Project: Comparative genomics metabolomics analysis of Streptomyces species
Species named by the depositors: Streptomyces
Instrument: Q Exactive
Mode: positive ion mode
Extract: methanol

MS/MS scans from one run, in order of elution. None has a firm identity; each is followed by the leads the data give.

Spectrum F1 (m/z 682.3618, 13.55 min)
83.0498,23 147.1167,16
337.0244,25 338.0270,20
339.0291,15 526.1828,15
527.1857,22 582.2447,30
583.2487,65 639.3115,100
Low-mass fragments fit 147.1167 C11H15+, 83.0498 C5H7O+. No formula scored well. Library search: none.

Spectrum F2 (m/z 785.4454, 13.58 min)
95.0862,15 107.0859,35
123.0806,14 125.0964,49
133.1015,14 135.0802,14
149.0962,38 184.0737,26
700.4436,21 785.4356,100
Low-mass fragments fit 149.0962 C10H13O+, 135.0802 C9H11O+, 133.1015 C10H13+, 125.0964 C8H13O+, 123.0806 C8H11O+, 107.0859 C8H11+, 95.0862 C7H11+. No formula scored well. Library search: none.

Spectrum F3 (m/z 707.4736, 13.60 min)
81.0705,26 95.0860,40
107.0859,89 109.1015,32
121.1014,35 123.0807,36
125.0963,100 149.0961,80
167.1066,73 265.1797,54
Ion formula C40H67O10+; adduct and structure open. Confidence 0.93.
Candidates, with the chance of each: Nigericin, COC1CC(CC2CCC(C)C(C(C)C(=O)O)O2)OC2(OC(C)(C3CCC(C)(C4OC(C5OC(O)(CO)C(C)CC5C)CC4C)O3)CC2C)C1C as [M+H-H2O]+: 0.30; COC1CC(CC2CCC(C)C(C(C)C(=O)O)O2)OC2(OC(C)(C3CCC(C)(C4OC(C5OC(C=O)C(C)CC5C)CC4C)O3)CC2C)C1C as [M+H]+: 0.14; Abierixin, COC1CC(CC(O)CCC(C)C=C(C)C(=O)O)OC2(OC(C)(C3CCC(C)(C4OC(C5OC(O)(CO)C(C)CC5C)CC4C)O3)CC2C)C1C as [M+H-H2O]+: 0.05; other: 0.51
Fragment ions: 265.1797 C16H25O3+; 167.1066 C10H15O2+; 149.0961 C10H13O+; 125.0963 C8H13O+; 123.0807 C8H11O+; 121.1014 C9H13+; 109.1015 C8H13+; 107.0859 C8H11+; 95.0860 C7H11+; 81.0705 C6H9+
